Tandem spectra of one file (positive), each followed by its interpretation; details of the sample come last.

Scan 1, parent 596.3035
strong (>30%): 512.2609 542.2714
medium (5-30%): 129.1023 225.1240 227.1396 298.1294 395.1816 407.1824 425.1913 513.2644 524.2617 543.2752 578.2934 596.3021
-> Neutral losses: H2O to 578.2934, 3 H2O to 542.2714. By mass alone: 129.1023 C6H13N2O+. tR 101 s.

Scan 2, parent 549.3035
strong (>30%): 435.2726 [C21H35N6O4+ (C5H6O3 lost)] 549.3039 [precursor]
medium (5-30%): 120.0809 175.1191 [C6H15N4O2+] 189.0760 [C8H13O5+] 228.1236 [C11H18NO4+] 229.1552 [C11H21N2O3+] 253.1662 [C12H21N4O2+] 286.1294 288.2034 [C12H26N5O3+] 305.1612 [C15H21N4O3+] 332.1133 [C17H18NO6+] 402.2352 [C17H32N5O6+ (C9H9NO lost)] 436.2765
-> C26H41N6O7+; most likely C26H40N6O7 as [M+H]+. No structure assigned. tR 227 s.

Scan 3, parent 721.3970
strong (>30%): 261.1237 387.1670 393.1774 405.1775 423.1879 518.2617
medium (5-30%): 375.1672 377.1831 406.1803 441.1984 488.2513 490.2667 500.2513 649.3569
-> Unassigned. tR 178 s.

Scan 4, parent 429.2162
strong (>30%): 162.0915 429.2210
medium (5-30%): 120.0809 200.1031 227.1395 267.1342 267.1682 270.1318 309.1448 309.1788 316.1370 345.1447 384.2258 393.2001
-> Not annotated. tR 126 s.

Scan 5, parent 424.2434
strong (>30%): 212.0920 [C10H14NO4+]
medium (5-30%): 120.0810 166.0865 [C9H12NO2+] 184.0970 [C9H14NO3+] 185.1006 186.1126 [C9H16NO3+] 213.0955 214.1077 [C10H16NO4+] 234.1131 [C13H16NO3+ (C8H18N2O3 lost)] 286.1080 311.1605 [C15H23N2O5+ (C6H11NO lost)] 332.1138 360.1646 424.2447 [precursor]
-> Ion formula probably C21H34N3O6+. tR 218 s.

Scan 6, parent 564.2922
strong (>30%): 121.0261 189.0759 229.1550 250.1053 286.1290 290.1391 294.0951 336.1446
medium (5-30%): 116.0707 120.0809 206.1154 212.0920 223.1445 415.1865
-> Ranked ion formulas (unconfirmed): C28H42N3O9+ 0.58. Top candidate: [M+H]+ of C28H41N3O9. If C28H42N3O9+: main product ions: 415.1865 C22H27N2O6+, 336.1446 C17H22NO6+, 290.1391 C16H20NO4+, 286.1290 C13H20NO6+, 229.1550 C11H21N2O3+, 223.1445 C12H19N2O2+, 212.0920 C10H14NO4+, 189.0759 C8H13O5+, 116.0707 C5H10NO2+. tR 253 s.

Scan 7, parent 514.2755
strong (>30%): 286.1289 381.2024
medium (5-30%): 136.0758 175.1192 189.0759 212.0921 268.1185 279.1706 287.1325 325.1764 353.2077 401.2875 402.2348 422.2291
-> By mass alone: 136.0758 C8H10NO+. Ranked ion formulas (unconfirmed): C24H40N3O9+ 0.32. tR 193 s.

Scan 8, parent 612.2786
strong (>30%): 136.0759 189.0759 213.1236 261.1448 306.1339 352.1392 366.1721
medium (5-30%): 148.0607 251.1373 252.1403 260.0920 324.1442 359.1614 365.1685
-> By mass alone: 148.0607 C5H10NO4+, 136.0759 C8H10NO+. tR 181 s.

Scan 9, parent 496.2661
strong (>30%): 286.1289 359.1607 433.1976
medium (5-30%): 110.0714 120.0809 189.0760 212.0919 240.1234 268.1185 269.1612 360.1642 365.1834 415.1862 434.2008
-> By mass alone: 110.0714 C5H8N3+. tR 210 s.

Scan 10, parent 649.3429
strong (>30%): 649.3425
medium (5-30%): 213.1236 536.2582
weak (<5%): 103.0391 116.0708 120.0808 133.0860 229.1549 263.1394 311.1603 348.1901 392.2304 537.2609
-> By mass alone: 116.0708 C5H10NO2+, 103.0391 C4H7O3+. tR 245 s.

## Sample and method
Organism: Viridibacillus sp. OK051
Acquired on: Q Exactive
This injection: extract: methanol-water (1:1); strain: Viridibacillus sp. OK051; method: C18 reverse phase, positive mode, Q Exactive; material: culture supernatant; medium: R2A
Title: Populus trees 153 microbial isolates
